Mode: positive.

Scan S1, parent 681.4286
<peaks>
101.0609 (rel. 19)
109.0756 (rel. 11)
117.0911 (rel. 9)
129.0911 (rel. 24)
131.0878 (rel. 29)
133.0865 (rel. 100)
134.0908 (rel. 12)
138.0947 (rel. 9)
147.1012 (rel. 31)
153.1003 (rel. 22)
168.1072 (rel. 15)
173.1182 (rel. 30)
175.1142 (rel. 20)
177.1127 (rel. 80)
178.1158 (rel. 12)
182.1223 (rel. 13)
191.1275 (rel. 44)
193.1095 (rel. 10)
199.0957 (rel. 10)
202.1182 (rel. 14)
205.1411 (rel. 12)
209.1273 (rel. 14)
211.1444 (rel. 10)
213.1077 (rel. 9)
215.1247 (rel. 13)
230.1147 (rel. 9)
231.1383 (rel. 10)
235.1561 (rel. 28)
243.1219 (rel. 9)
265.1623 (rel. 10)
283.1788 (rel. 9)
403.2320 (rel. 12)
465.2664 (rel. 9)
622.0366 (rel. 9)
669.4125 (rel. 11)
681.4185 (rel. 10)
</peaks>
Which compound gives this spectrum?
By mass alone: 133.0865 C6H13O3+, 109.0756 C6H9N2+. It comes off at 7.4 min.

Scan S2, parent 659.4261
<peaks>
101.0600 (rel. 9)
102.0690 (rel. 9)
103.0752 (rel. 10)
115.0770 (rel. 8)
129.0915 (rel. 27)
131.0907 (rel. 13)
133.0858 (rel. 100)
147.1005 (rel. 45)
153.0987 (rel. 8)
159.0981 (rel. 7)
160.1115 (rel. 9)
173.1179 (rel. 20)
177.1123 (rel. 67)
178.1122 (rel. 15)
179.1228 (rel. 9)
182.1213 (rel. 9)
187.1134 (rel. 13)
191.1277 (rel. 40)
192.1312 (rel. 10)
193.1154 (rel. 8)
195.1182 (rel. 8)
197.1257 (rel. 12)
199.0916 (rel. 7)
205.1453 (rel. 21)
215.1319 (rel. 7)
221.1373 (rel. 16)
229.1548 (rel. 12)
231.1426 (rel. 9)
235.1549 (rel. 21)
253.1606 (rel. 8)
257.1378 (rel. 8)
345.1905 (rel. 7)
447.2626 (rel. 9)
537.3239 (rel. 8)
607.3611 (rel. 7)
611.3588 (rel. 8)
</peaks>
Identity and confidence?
By mass alone: 160.1115 C11H14N+, 129.0915 C7H13O2+, 101.0600 C5H9O2+. It comes off at 7.4 min.

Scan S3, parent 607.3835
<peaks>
117.0903 (rel. 9) "C6H13O2+"
124.0806 (rel. 13)
129.0905 (rel. 19) "C7H13O2+"
131.0706 (rel. 10) "C6H11O3+"
131.0899 (rel. 16)
133.0849 (rel. 100)
134.0898 (rel. 9)
147.1020 (rel. 26) "C7H15O3+"
153.1002 (rel. 11)
158.0891 (rel. 10)
160.1087 (rel. 11)
169.0826 (rel. 9)
173.1169 (rel. 12) "C9H17O3+"
177.1113 (rel. 60)
180.1065 (rel. 13)
191.1283 (rel. 34) "C9H19O4+"
199.0943 (rel. 25)
202.1148 (rel. 9)
203.1244 (rel. 9)
205.1424 (rel. 11) "C10H21O4+"
209.1307 (rel. 12)
221.1377 (rel. 16)
229.1583 (rel. 10) "C16H21O+"
235.1522 (rel. 23) "C11H23O5+"
244.1322 (rel. 14)
257.1303 (rel. 13)
283.1700 (rel. 11) "C19H23O2+"
377.2178 (rel. 10) "C18H33O8+"
403.2374 (rel. 12)
407.2208 (rel. 10)
435.2529 (rel. 9)
465.2590 (rel. 10)
479.2737 (rel. 9)
523.3141 (rel. 9)
583.3284 (rel. 9)
595.3503 (rel. 9)
</peaks>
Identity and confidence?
Ion formula probably C34H55O9+. This scan alone may not settle the call. (p = 0.79). It comes off at 7.4 min.

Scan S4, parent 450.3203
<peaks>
109.1027 (rel. 16)
131.0862 (rel. 13) "C10H11+"
133.0992 (rel. 17)
135.1163 (rel. 48) "C10H15+"
145.1002 (rel. 24) "C11H13+"
147.1147 (rel. 34)
149.1318 (rel. 28) "C11H17+"
151.1102 (rel. 17)
158.0811 (rel. 21) "C7H12NO3+"
159.1171 (rel. 28) "C12H15+"
161.1320 (rel. 65) "C12H17+"
163.1123 (rel. 16) "C11H15O+"
163.1467 (rel. 15)
171.1158 (rel. 19) "C13H15+"
173.1345 (rel. 21)
175.1484 (rel. 29) "C13H19+"
177.1289 (rel. 26)
183.1141 (rel. 13)
185.1326 (rel. 26) "C14H17+"
199.1498 (rel. 20)
201.1627 (rel. 72) "C15H21+"
203.1421 (rel. 28) "C14H19O+"
211.1501 (rel. 17)
213.1658 (rel. 18)
215.1805 (rel. 34) "C16H23+"
229.1583 (rel. 20) "C16H21O+"
239.1780 (rel. 22) "C18H23+"
241.1962 (rel. 15) "C18H25+"
243.1740 (rel. 20) "C17H23O+"
321.2571 (rel. 62) "C24H33+"
322.2621 (rel. 20)
339.2676 (rel. 100) "C24H35O+"
340.2679 (rel. 23)
357.2749 (rel. 14)
414.2982 (rel. 99) "C26H40NO3+"
415.3026 (rel. 26)
</peaks>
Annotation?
Tentatively Glycoursodeoxycholic acid, CC(CCC(=O)NCC(=O)O)C1CCC2C3C(O)CC4CC(O)CCC4(C)C3CCC12C (C26H43NO5, [M+H]+). Likely class: Steroids and steroid derivatives. (p = 0.63). It comes off at 7.4 min.
Chance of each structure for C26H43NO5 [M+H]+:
- Glycoursodeoxycholic acid, CC(CCC(=O)NCC(=O)O)C1CCC2C3C(O)CC4CC(O)CCC4(C)C3CCC12C 63%
- glycodeoxycholic acid, CC(CCC(=O)NCC(=O)O)C1CCC2C3CCC4CC(O)CCC4(C)C3CC(O)C12C 3%
- other 34%

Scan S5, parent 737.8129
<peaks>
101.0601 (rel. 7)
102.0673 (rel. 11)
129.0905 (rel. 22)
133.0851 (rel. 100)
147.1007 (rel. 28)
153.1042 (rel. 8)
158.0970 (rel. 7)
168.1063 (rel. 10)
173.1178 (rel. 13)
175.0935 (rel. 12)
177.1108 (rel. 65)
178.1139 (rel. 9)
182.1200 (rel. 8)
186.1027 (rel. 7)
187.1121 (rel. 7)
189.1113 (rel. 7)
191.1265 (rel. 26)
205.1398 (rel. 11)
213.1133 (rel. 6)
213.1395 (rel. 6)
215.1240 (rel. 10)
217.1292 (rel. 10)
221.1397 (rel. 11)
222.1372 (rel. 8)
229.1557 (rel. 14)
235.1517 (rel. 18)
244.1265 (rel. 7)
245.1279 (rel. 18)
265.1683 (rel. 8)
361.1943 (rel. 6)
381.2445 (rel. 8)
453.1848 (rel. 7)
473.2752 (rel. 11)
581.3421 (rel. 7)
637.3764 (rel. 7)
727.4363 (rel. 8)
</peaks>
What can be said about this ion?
By mass alone: 173.1178 C9H17O3+, 158.0970 C11H12N+, 101.0601 C5H9O2+. It comes off at 7.4 min.

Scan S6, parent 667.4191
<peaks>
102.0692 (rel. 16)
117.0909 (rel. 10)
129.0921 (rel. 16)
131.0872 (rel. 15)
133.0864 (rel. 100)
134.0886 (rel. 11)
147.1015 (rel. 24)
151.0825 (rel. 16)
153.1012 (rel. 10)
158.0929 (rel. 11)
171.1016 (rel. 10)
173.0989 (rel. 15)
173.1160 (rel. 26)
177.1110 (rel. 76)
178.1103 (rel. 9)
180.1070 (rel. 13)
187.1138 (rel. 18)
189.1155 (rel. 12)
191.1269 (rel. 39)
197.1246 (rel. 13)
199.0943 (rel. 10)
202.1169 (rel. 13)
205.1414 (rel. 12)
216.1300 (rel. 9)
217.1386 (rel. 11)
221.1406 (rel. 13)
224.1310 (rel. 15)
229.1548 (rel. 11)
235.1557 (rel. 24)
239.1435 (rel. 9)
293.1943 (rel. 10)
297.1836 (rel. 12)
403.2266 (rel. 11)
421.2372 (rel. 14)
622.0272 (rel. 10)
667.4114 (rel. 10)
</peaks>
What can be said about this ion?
By mass alone: 133.0864 C6H13O3+. It comes off at 7.4 min.

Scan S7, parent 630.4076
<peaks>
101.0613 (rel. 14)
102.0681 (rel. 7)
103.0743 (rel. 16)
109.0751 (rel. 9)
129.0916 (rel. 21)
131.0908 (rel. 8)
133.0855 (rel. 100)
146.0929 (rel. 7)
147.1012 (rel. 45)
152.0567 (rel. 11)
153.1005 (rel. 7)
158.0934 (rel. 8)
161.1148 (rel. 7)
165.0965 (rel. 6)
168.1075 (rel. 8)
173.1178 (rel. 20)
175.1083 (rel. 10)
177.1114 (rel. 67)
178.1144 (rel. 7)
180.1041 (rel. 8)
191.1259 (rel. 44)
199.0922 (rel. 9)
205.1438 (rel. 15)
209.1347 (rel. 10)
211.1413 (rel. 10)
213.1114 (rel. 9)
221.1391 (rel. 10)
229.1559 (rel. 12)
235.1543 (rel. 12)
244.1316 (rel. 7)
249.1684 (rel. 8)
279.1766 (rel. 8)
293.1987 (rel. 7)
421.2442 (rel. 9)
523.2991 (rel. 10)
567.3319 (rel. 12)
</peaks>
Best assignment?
By mass alone: 173.1178 C9H17O3+, 129.0916 C7H13O2+. It comes off at 7.4 min.

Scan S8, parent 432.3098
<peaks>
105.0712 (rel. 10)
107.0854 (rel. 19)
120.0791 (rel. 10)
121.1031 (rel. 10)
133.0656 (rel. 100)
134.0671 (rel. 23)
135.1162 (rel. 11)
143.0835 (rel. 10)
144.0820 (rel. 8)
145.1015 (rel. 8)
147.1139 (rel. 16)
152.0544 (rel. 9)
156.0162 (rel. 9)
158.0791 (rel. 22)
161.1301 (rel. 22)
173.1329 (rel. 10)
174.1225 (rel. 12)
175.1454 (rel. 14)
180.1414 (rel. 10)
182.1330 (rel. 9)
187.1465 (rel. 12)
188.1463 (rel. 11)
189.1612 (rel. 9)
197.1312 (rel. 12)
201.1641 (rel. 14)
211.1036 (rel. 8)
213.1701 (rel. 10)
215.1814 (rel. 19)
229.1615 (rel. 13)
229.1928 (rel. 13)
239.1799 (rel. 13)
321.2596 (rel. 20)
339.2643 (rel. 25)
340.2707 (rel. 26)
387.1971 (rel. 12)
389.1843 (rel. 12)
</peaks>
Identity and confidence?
Composition C26H42NO4+; not identified further. Much of the strong signal is not assigned to this ion. It comes off at 7.4 min.

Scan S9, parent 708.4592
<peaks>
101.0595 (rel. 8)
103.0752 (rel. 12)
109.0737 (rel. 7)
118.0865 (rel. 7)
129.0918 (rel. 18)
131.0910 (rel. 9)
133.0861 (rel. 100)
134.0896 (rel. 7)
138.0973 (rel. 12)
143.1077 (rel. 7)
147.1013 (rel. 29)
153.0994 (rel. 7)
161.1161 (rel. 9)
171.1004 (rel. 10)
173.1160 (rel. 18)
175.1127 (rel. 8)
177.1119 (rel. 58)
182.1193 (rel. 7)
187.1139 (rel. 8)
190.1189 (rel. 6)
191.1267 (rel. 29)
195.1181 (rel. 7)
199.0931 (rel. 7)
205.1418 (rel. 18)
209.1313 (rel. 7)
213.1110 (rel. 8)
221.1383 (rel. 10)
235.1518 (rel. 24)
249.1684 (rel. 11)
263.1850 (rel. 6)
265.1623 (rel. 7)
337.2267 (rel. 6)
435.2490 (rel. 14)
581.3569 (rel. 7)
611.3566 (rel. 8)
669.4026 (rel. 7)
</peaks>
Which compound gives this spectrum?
By mass alone: 129.0918 C7H13O2+, 118.0865 C5H12NO2+. It comes off at 7.5 min.

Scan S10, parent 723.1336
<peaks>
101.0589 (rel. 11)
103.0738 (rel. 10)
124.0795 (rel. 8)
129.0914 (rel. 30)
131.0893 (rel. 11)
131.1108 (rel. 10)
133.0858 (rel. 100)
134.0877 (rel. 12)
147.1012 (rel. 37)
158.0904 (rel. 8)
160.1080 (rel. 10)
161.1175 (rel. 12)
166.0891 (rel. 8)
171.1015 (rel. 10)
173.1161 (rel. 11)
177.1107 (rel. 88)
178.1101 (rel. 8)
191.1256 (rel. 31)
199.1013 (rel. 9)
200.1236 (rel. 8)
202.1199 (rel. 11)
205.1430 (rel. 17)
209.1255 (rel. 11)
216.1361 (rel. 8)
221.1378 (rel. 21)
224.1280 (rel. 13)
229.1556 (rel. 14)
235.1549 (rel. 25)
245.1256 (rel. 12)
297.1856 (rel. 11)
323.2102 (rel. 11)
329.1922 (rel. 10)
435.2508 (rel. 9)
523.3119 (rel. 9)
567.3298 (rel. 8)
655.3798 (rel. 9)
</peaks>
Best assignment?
By mass alone: 161.1175 C8H17O3+, 129.0914 C7H13O2+. It comes off at 7.5 min.

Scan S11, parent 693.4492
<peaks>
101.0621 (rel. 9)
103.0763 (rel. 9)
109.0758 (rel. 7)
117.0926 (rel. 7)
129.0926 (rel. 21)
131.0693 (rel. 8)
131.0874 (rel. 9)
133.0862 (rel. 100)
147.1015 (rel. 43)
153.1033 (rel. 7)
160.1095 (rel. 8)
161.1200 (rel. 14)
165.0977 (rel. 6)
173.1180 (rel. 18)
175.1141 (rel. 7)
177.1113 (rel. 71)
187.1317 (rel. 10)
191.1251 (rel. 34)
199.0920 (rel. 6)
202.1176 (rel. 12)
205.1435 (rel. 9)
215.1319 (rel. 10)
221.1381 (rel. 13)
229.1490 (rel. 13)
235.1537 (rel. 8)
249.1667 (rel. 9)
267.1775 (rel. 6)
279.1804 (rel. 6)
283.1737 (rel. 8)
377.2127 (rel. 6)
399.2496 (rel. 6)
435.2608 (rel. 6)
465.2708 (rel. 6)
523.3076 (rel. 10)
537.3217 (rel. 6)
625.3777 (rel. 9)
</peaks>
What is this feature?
By mass alone: 133.0862 C6H13O3+, 109.0758 C6H9N2+, 103.0763 C5H11O2+. It comes off at 7.5 min.

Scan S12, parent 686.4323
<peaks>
101.0598 (rel. 22) "C5H9O2+"
124.0809 (rel. 12)
129.0911 (rel. 20) "C7H13O2+"
131.1075 (rel. 13) "C7H15O2+"
133.0860 (rel. 100) "C6H13O3+"
134.0889 (rel. 14)
138.0975 (rel. 14)
147.1020 (rel. 50) "C7H15O3+"
171.1023 (rel. 26) "C9H15O3+"
175.1117 (rel. 14) "C12H15O+"
177.1123 (rel. 72) "C8H17O4+"
178.1151 (rel. 13)
180.1077 (rel. 12)
189.1135 (rel. 15) "C12H15NO+•"
191.1291 (rel. 48) "C12H17NO+•"
199.0913 (rel. 20)
202.1174 (rel. 16)
205.1410 (rel. 19)
213.1100 (rel. 18)
221.1375 (rel. 19) "C10H21O5+"
229.1525 (rel. 47)
230.1162 (rel. 15) "C14H16NO2+"
249.1651 (rel. 11) "C19H21+"
257.1275 (rel. 12)
279.1858 (rel. 15)
297.1903 (rel. 14) "C13H29O7+"
311.2041 (rel. 14) "C14H31O7+"
323.1985 (rel. 14) "C22H27O2+"
437.1898 (rel. 11)
479.2905 (rel. 13)
523.3152 (rel. 11)
567.3414 (rel. 15) "C30H49NO9+•"
581.3463 (rel. 12)
595.3610 (rel. 12)
655.3880 (rel. 11) "C31H59O14+"
683.4254 (rel. 13)
</peaks>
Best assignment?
Ion formula probably C32H64NO14+. (p = 0.60). It comes off at 7.5 min.

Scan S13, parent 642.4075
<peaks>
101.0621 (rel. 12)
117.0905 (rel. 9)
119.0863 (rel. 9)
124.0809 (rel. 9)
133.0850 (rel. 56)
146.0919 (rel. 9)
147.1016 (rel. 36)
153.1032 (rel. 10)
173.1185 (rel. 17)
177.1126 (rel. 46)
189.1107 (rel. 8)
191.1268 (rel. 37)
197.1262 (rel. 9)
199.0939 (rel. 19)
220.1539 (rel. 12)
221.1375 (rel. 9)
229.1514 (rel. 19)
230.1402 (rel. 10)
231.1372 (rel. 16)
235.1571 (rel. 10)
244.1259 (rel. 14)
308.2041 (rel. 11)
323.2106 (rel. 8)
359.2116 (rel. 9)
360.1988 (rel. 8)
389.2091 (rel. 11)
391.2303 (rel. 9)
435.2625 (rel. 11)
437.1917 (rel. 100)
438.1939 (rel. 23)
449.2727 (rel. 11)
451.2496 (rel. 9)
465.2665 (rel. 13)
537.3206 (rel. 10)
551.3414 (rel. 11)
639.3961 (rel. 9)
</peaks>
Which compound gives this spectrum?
Mass differences fit C3H9NO2 to 551.3414. By mass alone: 146.0919 C5H12N3O2+, 119.0863 C9H11+. It comes off at 7.6 min.

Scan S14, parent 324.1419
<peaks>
95.0875 (rel. 24)
101.0258 (rel. 8)
103.0744 (rel. 6) "C5H11O2+"
108.0959 (rel. 6)
115.0384 (rel. 37) "C5H7O3+"
120.0812 (rel. 11) "C8H10N+"
123.1169 (rel. 87) "C9H15+"
124.1239 (rel. 10)
133.0486 (rel. 9) "C5H9O4+"
155.0320 (rel. 87) "C5H8NaO4+"
156.0913 (rel. 5)
185.0712 (rel. 61)
188.1189 (rel. 6)
197.0708 (rel. 7)
199.1221 (rel. 8)
205.0605 (rel. 6)
211.1102 (rel. 5)
213.0662 (rel. 28)
234.1283 (rel. 6)
237.0927 (rel. 6)
244.1157 (rel. 8) "C9H19NNaO5+"
251.2517 (rel. 9)
272.1445 (rel. 7)
277.1411 (rel. 100)
278.1444 (rel. 12)
279.1197 (rel. 21) "C13H20NaO5+"
280.1446 (rel. 6)
281.1768 (rel. 7)
305.1994 (rel. 5)
</peaks>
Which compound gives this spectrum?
Ion C14H23NNaO6+, likely [M+Na]+ of C14H23NO6; structure open. (p = 0.82). It comes off at 7.7 min.

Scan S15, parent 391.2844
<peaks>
95.0853 (rel. 6) "C7H11+"
107.0845 (rel. 5) "C8H11+"
117.0738 (rel. 4)
121.1023 (rel. 6)
123.0809 (rel. 11) "C8H11O+"
133.0991 (rel. 7)
135.0848 (rel. 5)
135.1166 (rel. 6) "C10H15+"
145.0936 (rel. 4)
147.1153 (rel. 9)
149.0958 (rel. 4)
149.1322 (rel. 4)
159.1167 (rel. 18) "C12H15+"
160.1220 (rel. 4)
171.1154 (rel. 5)
173.1307 (rel. 6)
174.1326 (rel. 4)
175.1075 (rel. 5)
175.1471 (rel. 7) "C13H19+"
177.1277 (rel. 8) "C12H17O+"
185.1326 (rel. 8) "C14H17+"
187.1472 (rel. 4) "C14H19+"
189.1625 (rel. 4)
193.1242 (rel. 4)
195.1362 (rel. 4)
198.1382 (rel. 4)
199.0927 (rel. 4)
199.1476 (rel. 8) "C15H19+"
201.1609 (rel. 7)
213.1639 (rel. 6) "C16H21+"
217.1551 (rel. 5)
227.1737 (rel. 4)
337.2545 (rel. 7) "C24H33O+"
355.2634 (rel. 16) "C24H35O2+"
373.2715 (rel. 100) "C24H37O3+"
374.2813 (rel. 15) "C24H38O3+•"
</peaks>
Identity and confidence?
[M+H]+ of C24H38O4; a weak lead is CC(CCC(=O)O)C1CCC2C3CC(=O)C4CC(O)CCC4(C)C3CCC12C or something close to it. Likely class: Steroids and steroid derivatives. (p = 0.56). It comes off at 7.7 min.
Chance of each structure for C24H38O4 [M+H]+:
- CC(CCC(=O)O)C1CCC2C3CC(=O)C4CC(O)CCC4(C)C3CCC12C 26%
- 3a,7k-chenodeoxy-cholic-acid, CC(CCC(=O)O)C1CCC2C3C(=O)CC4CC(O)CCC4(C)C3CCC12C 6%
- 3beta-Hydroxy-11-oxo-5beta-cholan-24-oic Acid, CC(CCC(=O)O)C1CCC2C3CCC4CC(O)CCC4(C)C3C(=O)CC12C 4%
- other 64%

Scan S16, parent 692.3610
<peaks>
102.0672 (rel. 2)
129.0915 (rel. 7) "C7H13O2+"
132.1010 (rel. 3) "C6H14NO2+"
133.0865 (rel. 10)
147.1018 (rel. 4) "C7H15O3+"
177.1141 (rel. 9)
185.0903 (rel. 4) "C6H14N2NaO3+"
194.1421 (rel. 2)
195.1031 (rel. 3)
199.0960 (rel. 5)
213.1152 (rel. 4)
215.1352 (rel. 2)
229.1567 (rel. 5) "C14H22NaO+"
257.0969 (rel. 2)
264.1799 (rel. 3)
335.1530 (rel. 5)
382.1705 (rel. 8)
383.1783 (rel. 2)
432.2065 (rel. 12)
437.1929 (rel. 10)
438.1673 (rel. 2)
438.2029 (rel. 3)
449.2695 (rel. 2)
465.2682 (rel. 3)
495.2620 (rel. 17)
496.2646 (rel. 4)
517.2947 (rel. 2)
533.2825 (rel. 3)
579.2795 (rel. 59)
580.2819 (rel. 14)
581.2833 (rel. 6)
583.3315 (rel. 3) "C31H48N2NaO7+"
595.3629 (rel. 2)
683.4232 (rel. 3)
690.3348 (rel. 3)
692.3613 (rel. 100) "C35H51N5NaO8+ precursor"
</peaks>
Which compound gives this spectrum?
Ion C35H51N5NaO8+, likely [M+Na]+ of C35H51N5O8; structure open. Likely class: Polypeptides. Another ion of the same compound would help confirm this. (p = 0.90). It comes off at 7.7 min.

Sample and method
Species: Staphylococcus aureus
Instrument: maXis
Preparation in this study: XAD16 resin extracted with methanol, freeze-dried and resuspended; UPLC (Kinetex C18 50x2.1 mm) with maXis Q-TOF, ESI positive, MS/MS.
Run details: setting: anaerobic; method: C18 reversed phase, maXis Q-TOF, ESI positive; medium: BHI with XAD16; extract: methanol-water (4:1); treatment: monoculture; material: culture XAD16 extract; strain: JE2
Title: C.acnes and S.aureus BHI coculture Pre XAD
